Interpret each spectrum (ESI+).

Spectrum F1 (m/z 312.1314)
167.0621 | 0.56 <C11H7N2+> / 185.0718 | 0.33 <C11H9N2O+> / 195.0530 | 0.17 <C12H7N2O+> / 213.0202 | 0.13 / 213.0612 | 0.23 / 248.1225 | 0.12
266.1295 | 1.00 <C16H16N3O+> / 267.1259 | 0.26 / 280.0674 | 0.12 / 310.1677 | 0.11
Annotation: Ion formula probably C17H18N3O3+. Observed at 4.9 min.
Ranked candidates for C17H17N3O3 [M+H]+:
  CC(C)C(NC(=O)c1cc2c(cn1)[nH]c1ccccc12)C(=O)O, p=14%
  other, p=86%

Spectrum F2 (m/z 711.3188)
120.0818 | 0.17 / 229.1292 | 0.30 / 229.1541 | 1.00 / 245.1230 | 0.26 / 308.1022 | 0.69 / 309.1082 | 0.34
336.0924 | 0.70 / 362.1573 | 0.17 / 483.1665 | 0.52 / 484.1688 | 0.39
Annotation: Not annotated. Observed at 4.8 min.

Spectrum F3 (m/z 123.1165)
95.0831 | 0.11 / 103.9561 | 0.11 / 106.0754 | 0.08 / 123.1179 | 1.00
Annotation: Ion formula probably C9H15+. May be an in-source fragment. Observed at 5.0 min.

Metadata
Organism: Staphylococcus epidermidis
Acquired on: maXis
Study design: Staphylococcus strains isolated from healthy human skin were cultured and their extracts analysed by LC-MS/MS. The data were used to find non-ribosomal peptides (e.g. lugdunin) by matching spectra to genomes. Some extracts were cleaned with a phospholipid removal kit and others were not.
Run details: setting: healthy human skin isolate; medium: Tryptic Soy Broth; material: bacterial culture supernatant extract; extract: methanol
Study: Staphylococcus healthy skin isolates
